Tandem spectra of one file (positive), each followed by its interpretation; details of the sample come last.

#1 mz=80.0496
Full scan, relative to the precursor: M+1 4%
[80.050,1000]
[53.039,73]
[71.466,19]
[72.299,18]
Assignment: Ion formula C5H6N+; adduct and structure open. A better scan would help confirm this. It comes off at 10.9 min. Energy setting: 35.
Peaks: 80.050 C5H6N+ (precursor); 53.039 C4H5+ (loss of HCN)

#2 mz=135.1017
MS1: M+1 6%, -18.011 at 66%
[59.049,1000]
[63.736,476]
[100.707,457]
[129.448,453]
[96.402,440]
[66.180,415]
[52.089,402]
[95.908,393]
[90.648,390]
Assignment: Ion formula C6H15O3+; adduct and structure open. A better scan would help confirm this. Some main peaks are unassigned, so the spectrum may be mixed. It comes off at 11.1 min. Energy setting: 35.

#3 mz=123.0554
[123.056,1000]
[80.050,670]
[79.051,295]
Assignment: C6H7N2O+; most likely C6H6N2O as [M+H]+. No structure assigned. A better scan would help confirm this. It comes off at 11.0 min. Energy setting: 35.
Peaks: 123.056 C6H7N2O+ (precursor); 80.050 C5H6N+ (loss of HNCO)
Ranked candidates for C6H6N2O [M+H]+: Nicotinamide, NC(=O)c1cccnc1: 44%; Isonicotinamide, NC(=O)c1ccncc1: 13%; none of these: 43%

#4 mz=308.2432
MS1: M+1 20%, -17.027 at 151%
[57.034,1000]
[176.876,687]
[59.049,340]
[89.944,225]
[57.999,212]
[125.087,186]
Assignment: Ion formula probably C15H34NO5+. It comes off at 11.1 min. Energy setting: 35.
Peaks: 59.049 C3H7O+; 57.034 C3H5O+
Ranked candidates for C15H30O5 [M+NH4]+: C=CCOCC(C)OCC(C)OCC(C)OCC(C)O: 32%; 2-[2-[2-(2-prop-2-enoxypropoxy)propoxy]propoxy]propan-1-ol, C=CCOC(C)COC(C)COC(C)COC(C)CO: 5%; none of these: 63%

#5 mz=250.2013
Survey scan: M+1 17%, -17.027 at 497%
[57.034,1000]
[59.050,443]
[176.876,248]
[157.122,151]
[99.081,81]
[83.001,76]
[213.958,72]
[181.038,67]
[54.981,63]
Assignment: Ion formula probably C12H28NO4+. It comes off at 11.0 min. Energy setting: 35.
Peaks: 157.122 C9H17O2+ (loss of C3H11NO2); 99.081 C6H11O+ (loss of C6H17NO3); 59.050 C3H7O+ (loss of C9H21NO3); 57.034 C3H5O+ (loss of C9H23NO3)
Ranked candidates for C12H24O4 [M+NH4]+: C=CCOCC(C)OCC(C)OCC(C)O: 31%; 2-[2-(2-prop-2-enoxypropoxy)propoxy]propan-1-ol, C=CCOC(C)COC(C)COC(C)CO: 5%; none of these: 64%

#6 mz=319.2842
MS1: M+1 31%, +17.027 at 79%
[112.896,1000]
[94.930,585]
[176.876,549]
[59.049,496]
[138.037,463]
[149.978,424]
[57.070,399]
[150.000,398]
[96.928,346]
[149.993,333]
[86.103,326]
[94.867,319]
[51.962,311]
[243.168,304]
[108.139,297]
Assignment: Ion formula probably C18H39O4+. This ion alone may not settle the call. Some main peaks are unassigned, so the spectrum may be mixed. It comes off at 11.1 min. Energy setting: 35.

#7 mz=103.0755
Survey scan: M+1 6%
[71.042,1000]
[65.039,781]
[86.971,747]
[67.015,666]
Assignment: C5H11O2+; most likely C5H10O2 as [M+H]+. No structure assigned. Some main peaks are unassigned, so the spectrum may be mixed. It comes off at 11.0 min. Energy setting: 35.

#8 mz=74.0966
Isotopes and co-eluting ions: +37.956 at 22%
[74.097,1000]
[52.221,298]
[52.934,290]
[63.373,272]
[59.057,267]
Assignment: Ion formula probably C4H12N+. A better scan would help confirm this. Some main peaks are unassigned, so the spectrum may be mixed. It comes off at 11.1 min. Energy setting: 35.

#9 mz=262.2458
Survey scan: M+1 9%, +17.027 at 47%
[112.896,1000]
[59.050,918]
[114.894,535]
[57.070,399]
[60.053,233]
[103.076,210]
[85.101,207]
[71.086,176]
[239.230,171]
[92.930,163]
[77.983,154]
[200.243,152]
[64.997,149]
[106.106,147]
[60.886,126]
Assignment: Ion formula C15H33O3+; adduct and structure open. The selected precursor is its M+1 isotope peak. It comes off at 11.0 min. Energy setting: 35.

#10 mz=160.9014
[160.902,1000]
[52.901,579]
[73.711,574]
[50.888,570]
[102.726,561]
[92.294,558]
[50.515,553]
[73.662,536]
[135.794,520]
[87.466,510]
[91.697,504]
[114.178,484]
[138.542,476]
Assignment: Reads as inorganic or metal-containing ion. A better scan would help confirm this. It comes off at 11.1 min. Energy setting: 35.

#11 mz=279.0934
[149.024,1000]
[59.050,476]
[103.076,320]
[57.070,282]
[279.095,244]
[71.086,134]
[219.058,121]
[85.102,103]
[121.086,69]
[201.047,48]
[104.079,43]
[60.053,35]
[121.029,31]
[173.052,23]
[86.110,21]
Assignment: Ion formula probably C18H16OP+. Some main peaks are unassigned, so the spectrum may be mixed. The spectrum may be mixed. It comes off at 11.1 min. Energy setting: 35.

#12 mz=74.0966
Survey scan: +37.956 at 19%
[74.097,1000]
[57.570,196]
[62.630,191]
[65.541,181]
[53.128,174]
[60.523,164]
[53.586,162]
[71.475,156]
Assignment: Ion formula C4H12N+; adduct and structure open. A better scan would help confirm this. Some main peaks are unassigned, so the spectrum may be mixed. It comes off at 11.0 min. Energy setting: 35.

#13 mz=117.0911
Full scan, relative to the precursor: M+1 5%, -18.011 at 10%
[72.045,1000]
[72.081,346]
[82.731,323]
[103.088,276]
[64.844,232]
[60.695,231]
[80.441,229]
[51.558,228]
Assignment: Ion formula C6H13O2+; adduct and structure open. A better scan would help confirm this. Some main peaks are unassigned, so the spectrum may be mixed. It comes off at 11.0 min. Energy setting: 35.

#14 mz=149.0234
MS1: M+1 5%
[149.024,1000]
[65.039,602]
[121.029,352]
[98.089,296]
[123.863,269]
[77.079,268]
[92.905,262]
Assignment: Ion formula C8H5O3+; adduct and structure open. It comes off at 11.1 min. Energy setting: 35.

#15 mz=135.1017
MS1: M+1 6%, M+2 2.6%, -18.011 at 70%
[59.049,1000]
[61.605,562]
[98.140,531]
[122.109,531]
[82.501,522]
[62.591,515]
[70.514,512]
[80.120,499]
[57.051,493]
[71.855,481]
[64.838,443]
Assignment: C6H15O3+; most likely C6H14O3 as [M+H]+. No structure assigned. Some main peaks are unassigned, so the spectrum may be mixed. It comes off at 11.0 min. Energy setting: 35.

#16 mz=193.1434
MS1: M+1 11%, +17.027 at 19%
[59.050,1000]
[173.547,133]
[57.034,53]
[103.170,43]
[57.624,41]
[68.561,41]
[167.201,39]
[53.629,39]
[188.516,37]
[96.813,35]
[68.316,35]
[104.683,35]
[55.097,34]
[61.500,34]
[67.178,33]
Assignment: Ion formula C9H21O4+; adduct and structure open. It comes off at 11.1 min. Energy setting: 35.
Peaks: 59.050 C3H7O+ (loss of C6H14O3); 57.034 C3H5O+ (loss of C6H16O3)
Ranked candidates for C9H20O4 [M+H]+: 2-[2-(2-hydroxypropoxy)propoxy]propan-1-ol, CC(O)COC(C)COC(C)CO: 30%; CC(CO)OCCCOCCCO (in silico): 3%; none of these: 67%

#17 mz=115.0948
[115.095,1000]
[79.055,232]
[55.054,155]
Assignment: Ion formula C6H12NO+; adduct and structure open. The selected precursor is its M+1 isotope peak. The spectrum may be mixed. It comes off at 11.0 min. Energy setting: 35.

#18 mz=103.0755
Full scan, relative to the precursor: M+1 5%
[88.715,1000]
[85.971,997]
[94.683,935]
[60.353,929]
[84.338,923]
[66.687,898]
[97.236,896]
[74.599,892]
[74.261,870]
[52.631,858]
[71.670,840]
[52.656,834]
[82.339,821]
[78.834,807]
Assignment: Ion formula probably C5H11O2+. A better scan would help confirm this. Some main peaks are unassigned, so the spectrum may be mixed. It comes off at 11.1 min. Energy setting: 35.

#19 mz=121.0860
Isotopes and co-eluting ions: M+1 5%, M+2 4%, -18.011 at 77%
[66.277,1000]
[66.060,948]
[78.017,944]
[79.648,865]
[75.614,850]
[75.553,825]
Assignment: Ion formula probably C5H13O3+. A better scan would help confirm this. Some main peaks are unassigned, so the spectrum may be mixed. It comes off at 11.0 min. Energy setting: 35.

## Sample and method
Source: Vibrio cholerae
Acquired on: Thermo Fusion Orbitrap
Study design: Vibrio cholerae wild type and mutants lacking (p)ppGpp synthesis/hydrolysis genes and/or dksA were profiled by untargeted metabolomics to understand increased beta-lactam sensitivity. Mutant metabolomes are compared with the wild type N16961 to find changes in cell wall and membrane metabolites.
Strain: N16961 background
Method: hilic pos
Material: bacterial cells
This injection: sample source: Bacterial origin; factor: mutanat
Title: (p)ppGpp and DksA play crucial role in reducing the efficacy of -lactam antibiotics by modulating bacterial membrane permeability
